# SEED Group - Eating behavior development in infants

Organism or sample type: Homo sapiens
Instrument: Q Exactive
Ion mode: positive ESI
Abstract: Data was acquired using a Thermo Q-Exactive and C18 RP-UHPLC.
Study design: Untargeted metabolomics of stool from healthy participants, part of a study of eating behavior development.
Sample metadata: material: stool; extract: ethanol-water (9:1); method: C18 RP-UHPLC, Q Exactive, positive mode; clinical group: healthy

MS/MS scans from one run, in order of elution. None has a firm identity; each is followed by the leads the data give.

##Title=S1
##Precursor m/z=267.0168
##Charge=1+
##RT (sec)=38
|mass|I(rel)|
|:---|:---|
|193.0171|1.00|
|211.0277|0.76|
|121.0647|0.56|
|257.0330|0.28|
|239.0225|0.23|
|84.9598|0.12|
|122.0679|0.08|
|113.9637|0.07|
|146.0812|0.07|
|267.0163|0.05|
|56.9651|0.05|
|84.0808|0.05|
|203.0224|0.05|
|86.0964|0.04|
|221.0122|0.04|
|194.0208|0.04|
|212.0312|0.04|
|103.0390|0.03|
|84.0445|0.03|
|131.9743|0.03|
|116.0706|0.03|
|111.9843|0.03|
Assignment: Likely metal adduct ion.

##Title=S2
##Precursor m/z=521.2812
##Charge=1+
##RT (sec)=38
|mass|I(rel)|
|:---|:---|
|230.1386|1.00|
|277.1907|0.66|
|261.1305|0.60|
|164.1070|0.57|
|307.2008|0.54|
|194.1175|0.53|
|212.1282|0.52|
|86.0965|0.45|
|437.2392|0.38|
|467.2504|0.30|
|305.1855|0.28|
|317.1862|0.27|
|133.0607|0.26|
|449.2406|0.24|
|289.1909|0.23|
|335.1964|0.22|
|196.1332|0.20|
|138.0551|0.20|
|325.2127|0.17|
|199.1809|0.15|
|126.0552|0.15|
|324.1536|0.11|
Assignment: C22H41N4O10+; most likely C22H40N4O10 as [M+H]+. No structure assigned. Likely class: Carboxylic acids and derivatives.
Assigned peaks: m/z 467.2504 C22H35N4O7+ loss of 3 H2O | m/z 449.2406 C22H33N4O6+ loss of H8O4 | m/z 325.2127 C17H29N2O4+ loss of C5H12N2O6 | m/z 307.2008 C17H27N2O3+ | m/z 277.1907 C16H25N2O2+ | m/z 230.1386 C11H20NO4+ | m/z 212.1282 C11H18NO3+ | m/z 199.1809 C11H23N2O+ | m/z 196.1332 C11H18NO2+ | m/z 194.1175 C11H16NO2+ | m/z 164.1070 C10H14NO+ | m/z 138.0551 C7H8NO2+ | m/z 133.0607 C4H9N2O3+ | m/z 126.0552 C6H8NO2+ | m/z 86.0965 C5H12N+

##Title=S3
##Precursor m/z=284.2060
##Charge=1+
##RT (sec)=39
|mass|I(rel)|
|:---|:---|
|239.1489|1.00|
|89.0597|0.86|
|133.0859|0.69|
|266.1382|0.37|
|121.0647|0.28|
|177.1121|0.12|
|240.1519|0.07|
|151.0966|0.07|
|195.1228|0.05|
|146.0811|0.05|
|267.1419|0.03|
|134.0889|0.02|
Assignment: Tentatively 3,6,9,12,15-Pentaoxaheptadecan-1-ol, CCOCCOCCOCCOCCOCCO (C12H26O6, [M+NH4]+). Likely class: Organooxygen compounds.
Chance of each structure for C12H26O6 [M+NH4]+: 3,6,9,12,15-Pentaoxaheptadecan-1-ol, CCOCCOCCOCCOCCOCCO: 0.53 | something else: 0.47
Assigned peaks: m/z 239.1489 C10H23O6+ loss of C2H7N | m/z 195.1228 C8H19O5+ loss of C4H11NO | m/z 151.0966 C6H15O4+ loss of C6H15NO2 | m/z 121.0647 C8H9O+ loss of C4H21NO5 | m/z 89.0597 C4H9O2+ loss of C8H21NO4

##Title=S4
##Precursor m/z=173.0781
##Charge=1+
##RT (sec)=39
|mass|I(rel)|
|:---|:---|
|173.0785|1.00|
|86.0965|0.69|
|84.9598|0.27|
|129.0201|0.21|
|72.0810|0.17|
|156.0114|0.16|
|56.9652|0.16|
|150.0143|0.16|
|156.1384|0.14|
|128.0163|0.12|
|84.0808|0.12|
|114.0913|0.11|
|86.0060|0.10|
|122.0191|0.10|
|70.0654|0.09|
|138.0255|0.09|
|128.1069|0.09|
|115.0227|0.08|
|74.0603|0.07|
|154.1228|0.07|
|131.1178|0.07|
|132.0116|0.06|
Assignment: Small ions: 70.0654 C4H8N+.

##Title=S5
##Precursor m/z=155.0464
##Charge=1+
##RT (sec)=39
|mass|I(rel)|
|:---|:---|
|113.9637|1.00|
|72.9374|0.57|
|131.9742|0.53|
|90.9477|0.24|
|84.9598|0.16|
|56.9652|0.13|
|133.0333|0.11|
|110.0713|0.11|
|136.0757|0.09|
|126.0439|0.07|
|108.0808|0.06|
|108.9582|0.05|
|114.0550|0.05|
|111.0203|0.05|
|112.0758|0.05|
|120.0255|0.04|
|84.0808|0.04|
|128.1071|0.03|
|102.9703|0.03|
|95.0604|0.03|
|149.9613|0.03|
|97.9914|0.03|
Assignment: No confident match or formula.

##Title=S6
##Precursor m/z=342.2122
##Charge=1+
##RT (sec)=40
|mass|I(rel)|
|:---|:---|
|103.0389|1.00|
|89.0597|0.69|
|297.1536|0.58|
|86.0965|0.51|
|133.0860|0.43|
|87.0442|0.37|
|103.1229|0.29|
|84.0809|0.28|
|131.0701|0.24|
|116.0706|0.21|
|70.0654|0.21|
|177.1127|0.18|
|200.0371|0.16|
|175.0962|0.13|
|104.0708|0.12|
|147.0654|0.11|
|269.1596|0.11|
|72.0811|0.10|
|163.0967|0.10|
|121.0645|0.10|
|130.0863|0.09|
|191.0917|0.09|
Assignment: Best ion formula, uncertain: C14H32NO8+.
Assigned peaks: m/z 297.1536 C12H25O8+ loss of C2H7N | m/z 269.1596 C11H25O7+ loss of C3H7NO | m/z 177.1127 C8H17O4+ loss of C6H15NO4 | m/z 175.0962 C8H15O4+ loss of C6H17NO4 | m/z 163.0967 C7H15O4+ loss of C7H17NO4 | m/z 147.0654 C6H11O4+ loss of C8H21NO4 | m/z 131.0701 C6H11O3+ | m/z 121.0645 C8H9O+ | m/z 103.0389 C4H7O3+ | m/z 89.0597 C4H9O2+ | m/z 87.0442 C4H7O2+

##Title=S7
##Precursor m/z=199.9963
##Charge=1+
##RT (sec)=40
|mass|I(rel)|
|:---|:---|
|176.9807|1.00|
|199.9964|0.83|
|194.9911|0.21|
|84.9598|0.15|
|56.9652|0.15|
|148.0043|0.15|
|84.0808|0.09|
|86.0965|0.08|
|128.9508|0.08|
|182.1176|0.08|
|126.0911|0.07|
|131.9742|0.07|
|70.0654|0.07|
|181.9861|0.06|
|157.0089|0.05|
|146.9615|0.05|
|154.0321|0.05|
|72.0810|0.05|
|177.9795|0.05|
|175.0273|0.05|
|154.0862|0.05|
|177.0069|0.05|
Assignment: Likely inorganic or metal-containing ion.

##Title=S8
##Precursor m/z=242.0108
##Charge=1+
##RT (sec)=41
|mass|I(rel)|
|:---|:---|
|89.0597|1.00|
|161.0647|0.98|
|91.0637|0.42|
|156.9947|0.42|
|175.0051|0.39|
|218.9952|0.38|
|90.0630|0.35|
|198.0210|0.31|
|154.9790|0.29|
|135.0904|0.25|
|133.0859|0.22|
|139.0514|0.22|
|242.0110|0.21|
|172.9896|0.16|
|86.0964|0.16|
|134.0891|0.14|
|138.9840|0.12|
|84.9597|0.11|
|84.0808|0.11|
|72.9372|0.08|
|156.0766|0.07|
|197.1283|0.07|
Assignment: Likely iron adduct ion: FeC8H12NO4+.

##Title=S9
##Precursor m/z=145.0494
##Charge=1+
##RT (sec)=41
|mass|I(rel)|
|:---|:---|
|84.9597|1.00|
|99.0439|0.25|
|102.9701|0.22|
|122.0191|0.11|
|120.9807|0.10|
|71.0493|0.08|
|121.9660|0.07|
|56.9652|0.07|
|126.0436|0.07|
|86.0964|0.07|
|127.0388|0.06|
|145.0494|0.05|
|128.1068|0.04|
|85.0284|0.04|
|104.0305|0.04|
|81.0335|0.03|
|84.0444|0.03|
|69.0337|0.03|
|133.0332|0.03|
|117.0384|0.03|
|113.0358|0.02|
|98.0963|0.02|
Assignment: Best ion formula, uncertain: C6H9O4+. Some main peaks are unassigned, so the spectrum may be mixed.

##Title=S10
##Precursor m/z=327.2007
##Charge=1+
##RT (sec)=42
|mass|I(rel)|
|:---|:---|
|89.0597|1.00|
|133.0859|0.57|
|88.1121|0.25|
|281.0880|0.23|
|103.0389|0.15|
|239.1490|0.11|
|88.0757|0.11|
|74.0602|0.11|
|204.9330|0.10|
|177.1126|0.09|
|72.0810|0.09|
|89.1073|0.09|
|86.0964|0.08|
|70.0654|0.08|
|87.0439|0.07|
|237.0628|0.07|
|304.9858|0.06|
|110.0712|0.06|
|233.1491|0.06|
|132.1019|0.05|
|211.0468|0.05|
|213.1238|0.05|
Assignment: [M+H]+ of C14H30O8, probably heptaethylene glycol, OCCOCCOCCOCCOCCOCCOCCO.
Chance of each structure for C14H30O8 [M+H]+: heptaethylene glycol, OCCOCCOCCOCCOCCOCCOCCO: 0.90 | something else: 0.10
Assigned peaks: m/z 239.1490 C10H23O6+ loss of C4H8O2 | m/z 177.1126 C8H17O4+ loss of C6H14O4 | m/z 103.0389 C4H7O3+ | m/z 89.0597 C4H9O2+ | m/z 87.0439 C4H7O2+

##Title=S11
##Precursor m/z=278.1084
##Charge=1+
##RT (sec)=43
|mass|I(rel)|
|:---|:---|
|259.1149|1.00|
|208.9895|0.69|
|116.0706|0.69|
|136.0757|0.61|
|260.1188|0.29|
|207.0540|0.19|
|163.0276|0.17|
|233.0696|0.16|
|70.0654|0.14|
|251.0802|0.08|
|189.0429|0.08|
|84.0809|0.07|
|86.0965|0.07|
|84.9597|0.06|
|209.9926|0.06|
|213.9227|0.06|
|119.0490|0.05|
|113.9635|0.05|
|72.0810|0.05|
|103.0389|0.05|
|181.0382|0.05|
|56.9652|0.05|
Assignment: Small ions: 72.0810 C4H10N+, 70.0654 C4H8N+.

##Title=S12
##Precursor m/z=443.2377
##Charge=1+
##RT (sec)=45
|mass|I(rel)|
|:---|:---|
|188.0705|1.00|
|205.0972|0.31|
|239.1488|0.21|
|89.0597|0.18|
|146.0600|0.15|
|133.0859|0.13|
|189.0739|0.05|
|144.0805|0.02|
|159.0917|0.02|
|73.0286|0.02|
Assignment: Formula candidates: C21H35N2O8+ (score 0.73, explains 95%). Under C21H35N2O8+: main product ions: 239.1488 C10H23O6+, 205.0972 C11H13N2O2+, 188.0705 C11H10NO2+, 146.0600 C9H8NO+, 89.0597 C4H9O2+.

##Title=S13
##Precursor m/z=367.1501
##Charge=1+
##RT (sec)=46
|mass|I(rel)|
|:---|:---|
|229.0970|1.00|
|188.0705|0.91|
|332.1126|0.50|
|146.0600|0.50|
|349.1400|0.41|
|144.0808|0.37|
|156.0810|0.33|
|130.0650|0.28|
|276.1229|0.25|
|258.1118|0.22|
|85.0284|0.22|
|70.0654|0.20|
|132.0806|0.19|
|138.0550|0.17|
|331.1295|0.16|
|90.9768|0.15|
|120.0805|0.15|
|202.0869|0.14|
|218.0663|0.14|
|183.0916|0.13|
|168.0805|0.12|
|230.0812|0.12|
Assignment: Likely 1-beta-D-Glucopyranosyl-L-tryptophan, NC(Cc1cn(C2OC(CO)C(O)C(O)C2O)c2ccccc12)C(=O)O or a close isomer (C17H22N2O7, [M+H]+).
Chance of each structure for C17H22N2O7 [M+H]+: Tryptophan 2-C-mannoside, NC(Cc1c(C2OC(CO)C(O)C(O)C2O)[nH]c2ccccc12)C(=O)O: 0.30 | 1-beta-D-Glucopyranosyl-L-tryptophan, NC(Cc1cn(C2OC(CO)C(O)C(O)C2O)c2ccccc12)C(=O)O: 0.22 | O=C(O)C1Cc2c([nH]c3ccccc23)C(C(O)C(O)C(O)C(O)CO)N1: 0.03 | something else: 0.45
Assigned peaks: m/z 349.1400 C17H21N2O6+ loss of H2O | m/z 332.1126 C17H18NO6+ loss of H2O + NH3 | m/z 331.1295 C17H19N2O5+ loss of 2 H2O | m/z 276.1229 C15H18NO4+ loss of C2H5NO3 | m/z 258.1118 C15H16NO3+ loss of C2H7NO4 | m/z 230.0812 C13H12NO3+ loss of C4H11NO4 | m/z 229.0970 C13H13N2O2+ loss of C4H10O5 | m/z 218.0663 C8H12NO6+ loss of C9H11NO | m/z 202.0869 C12H12NO2+ loss of C5H11NO5 | m/z 188.0705 C11H10NO2+ loss of C6H13NO5 | m/z 183.0916 C12H11N2+ loss of C5H12O7 | m/z 168.0805 C12H10N+ loss of C5H13NO7 | m/z 156.0810 C11H10N+ | m/z 146.0600 C9H8NO+ | m/z 144.0808 C10H10N+ | m/z 138.0550 C7H8NO2+ | m/z 132.0806 C9H10N+ | m/z 130.0650 C9H8N+ | m/z 120.0805 C8H10N+ | m/z 85.0284 C4H5O2+ | m/z 70.0654 C4H8N+

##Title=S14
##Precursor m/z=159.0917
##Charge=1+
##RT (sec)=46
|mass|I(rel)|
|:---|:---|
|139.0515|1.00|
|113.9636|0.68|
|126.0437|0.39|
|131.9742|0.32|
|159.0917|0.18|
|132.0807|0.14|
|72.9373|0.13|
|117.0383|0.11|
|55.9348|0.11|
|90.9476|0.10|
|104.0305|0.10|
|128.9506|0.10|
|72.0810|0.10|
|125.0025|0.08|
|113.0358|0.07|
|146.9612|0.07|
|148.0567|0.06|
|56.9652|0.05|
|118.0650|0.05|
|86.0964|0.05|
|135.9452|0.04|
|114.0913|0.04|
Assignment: Best ion formula, uncertain: C10H11N2+. This scan alone may not settle the call. Some main peaks are unassigned, so the spectrum may be mixed.

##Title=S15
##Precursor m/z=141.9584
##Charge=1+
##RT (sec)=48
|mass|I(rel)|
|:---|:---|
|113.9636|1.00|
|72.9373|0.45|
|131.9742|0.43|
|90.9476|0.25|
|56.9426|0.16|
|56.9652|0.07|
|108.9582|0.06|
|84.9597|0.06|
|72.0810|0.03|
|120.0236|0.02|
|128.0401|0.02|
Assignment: Likely inorganic or metal-containing ion.

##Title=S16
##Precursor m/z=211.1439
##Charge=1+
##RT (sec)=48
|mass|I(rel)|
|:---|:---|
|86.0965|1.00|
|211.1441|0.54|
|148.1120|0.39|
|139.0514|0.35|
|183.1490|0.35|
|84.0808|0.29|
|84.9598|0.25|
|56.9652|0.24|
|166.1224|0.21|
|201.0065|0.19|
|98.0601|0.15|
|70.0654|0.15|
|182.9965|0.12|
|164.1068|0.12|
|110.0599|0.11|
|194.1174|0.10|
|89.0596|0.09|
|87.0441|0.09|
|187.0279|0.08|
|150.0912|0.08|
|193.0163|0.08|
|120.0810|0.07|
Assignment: C11H19N2O2+; most likely C11H18N2O2 as [M+H]+. No structure assigned.
Assigned peaks: m/z 211.1441 C11H19N2O2+ (precursor) | m/z 194.1174 C11H16NO2+ loss of NH3 | m/z 183.1490 C10H19N2O+ loss of CO | m/z 166.1224 C10H16NO+ loss of CH3NO | m/z 164.1068 C10H14NO+ loss of CH5NO | m/z 150.0912 C9H12NO+ loss of C2H7NO | m/z 148.1120 C10H14N+ loss of CH5NO2 | m/z 120.0810 C8H10N+ loss of C3H9NO2 | m/z 110.0599 C6H8NO+ loss of C5H11NO | m/z 98.0601 C5H8NO+ loss of C6H11NO | m/z 87.0441 C4H7O2+ loss of C7H12N2 | m/z 86.0965 C5H12N+ loss of C6H7NO2 | m/z 84.0808 C5H10N+ loss of C6H9NO2 | m/z 70.0654 C4H8N+ loss of C7H11NO2

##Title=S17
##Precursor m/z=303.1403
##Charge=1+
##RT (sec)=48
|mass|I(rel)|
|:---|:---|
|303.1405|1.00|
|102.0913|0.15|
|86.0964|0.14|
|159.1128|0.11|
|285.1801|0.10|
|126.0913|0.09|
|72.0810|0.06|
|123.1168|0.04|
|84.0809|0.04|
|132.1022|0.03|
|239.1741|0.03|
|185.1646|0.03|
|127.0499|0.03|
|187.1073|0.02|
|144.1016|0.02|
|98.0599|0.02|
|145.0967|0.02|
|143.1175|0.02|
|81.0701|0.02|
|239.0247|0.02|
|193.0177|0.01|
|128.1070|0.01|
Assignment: Formula candidates: C10H19N6O5+ (score 0.11, explains 78%). Small ions: 145.0967 C6H13N2O2+, 123.1168 C9H15+, 102.0913 C5H12NO+, 98.0599 C5H8NO+, 86.0964 C5H12N+, 84.0809 C5H10N+, 81.0701 C6H9+, 72.0810 C4H10N+. Commonly read as 86.0964 (leucine or isoleucine immonium), 84.0809 (lysine or pipecolate immonium), though other structures fit.

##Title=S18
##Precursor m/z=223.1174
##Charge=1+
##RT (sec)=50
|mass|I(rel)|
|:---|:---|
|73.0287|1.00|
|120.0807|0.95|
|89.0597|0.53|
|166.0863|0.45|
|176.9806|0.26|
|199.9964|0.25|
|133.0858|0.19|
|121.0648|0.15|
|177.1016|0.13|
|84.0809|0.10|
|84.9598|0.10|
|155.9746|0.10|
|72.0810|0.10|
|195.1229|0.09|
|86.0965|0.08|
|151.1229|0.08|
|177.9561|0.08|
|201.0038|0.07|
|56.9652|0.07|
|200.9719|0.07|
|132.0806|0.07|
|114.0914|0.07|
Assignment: Small ions: 151.1229 C9H15N2+, 120.0807 C8H10N+, 114.0914 C6H12NO+, 89.0597 C4H9O2+, 86.0965 C5H12N+, 84.0809 C5H10N+, 73.0287 C3H5O2+, 72.0810 C4H10N+. Commonly read as 120.0807 (phenylalanine immonium), 89.0597 (polyethylene glycol unit), though other structures fit.

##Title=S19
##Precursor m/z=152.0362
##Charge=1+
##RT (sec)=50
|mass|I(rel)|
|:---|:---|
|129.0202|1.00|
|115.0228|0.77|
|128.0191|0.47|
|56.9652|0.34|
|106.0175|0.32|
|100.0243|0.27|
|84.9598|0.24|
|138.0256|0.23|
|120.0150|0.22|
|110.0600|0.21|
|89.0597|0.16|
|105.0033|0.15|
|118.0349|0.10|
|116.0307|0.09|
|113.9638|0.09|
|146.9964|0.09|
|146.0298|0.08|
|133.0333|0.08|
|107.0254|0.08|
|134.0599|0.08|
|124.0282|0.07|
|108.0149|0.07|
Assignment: Small ions: 89.0597 C4H9O2+. Commonly read as 89.0597 (polyethylene glycol unit), though other structures fit.

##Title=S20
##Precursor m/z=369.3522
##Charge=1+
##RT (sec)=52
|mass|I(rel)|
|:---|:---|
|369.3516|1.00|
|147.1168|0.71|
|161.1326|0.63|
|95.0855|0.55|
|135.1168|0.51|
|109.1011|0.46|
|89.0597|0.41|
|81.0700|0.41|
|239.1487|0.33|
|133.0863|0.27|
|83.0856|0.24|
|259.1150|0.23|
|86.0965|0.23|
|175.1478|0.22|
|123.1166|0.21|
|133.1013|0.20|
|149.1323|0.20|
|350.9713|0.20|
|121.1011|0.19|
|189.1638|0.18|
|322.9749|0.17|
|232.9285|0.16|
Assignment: Small ions: 161.1326 C12H17+, 149.1323 C11H17+, 147.1168 C11H15+, 135.1168 C10H15+, 123.1166 C9H15+, 109.1011 C8H13+, 95.0855 C7H11+, 89.0597 C4H9O2+, 86.0965 C5H12N+, 83.0856 C6H11+, 81.0700 C6H9+. Commonly read as 89.0597 (polyethylene glycol unit), 86.0965 (leucine or isoleucine immonium), though other structures fit.

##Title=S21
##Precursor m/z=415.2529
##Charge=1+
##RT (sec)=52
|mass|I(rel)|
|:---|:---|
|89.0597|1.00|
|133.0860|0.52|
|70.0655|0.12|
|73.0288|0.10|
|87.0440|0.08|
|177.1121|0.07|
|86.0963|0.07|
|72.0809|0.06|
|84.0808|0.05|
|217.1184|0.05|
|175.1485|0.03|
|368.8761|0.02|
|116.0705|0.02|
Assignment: Small ions: 89.0597 C4H9O2+, 87.0440 C4H7O2+, 86.0963 C5H12N+, 84.0808 C5H10N+, 73.0288 C3H5O2+, 72.0809 C4H10N+, 70.0655 C4H8N+. Commonly read as 89.0597 (polyethylene glycol unit), though other structures fit.

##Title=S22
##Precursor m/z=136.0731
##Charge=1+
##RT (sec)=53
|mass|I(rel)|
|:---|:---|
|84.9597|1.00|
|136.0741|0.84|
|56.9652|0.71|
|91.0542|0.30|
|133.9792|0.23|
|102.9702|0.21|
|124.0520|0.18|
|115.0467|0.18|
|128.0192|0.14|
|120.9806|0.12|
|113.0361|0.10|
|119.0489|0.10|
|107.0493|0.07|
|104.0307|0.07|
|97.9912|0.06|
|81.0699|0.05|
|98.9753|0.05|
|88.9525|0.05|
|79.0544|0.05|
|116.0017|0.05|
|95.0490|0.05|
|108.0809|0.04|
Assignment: Composition C6H11NNaO+; not identified further. Another ion of the same compound would help confirm this. Some main peaks are unassigned, so the spectrum may be mixed.
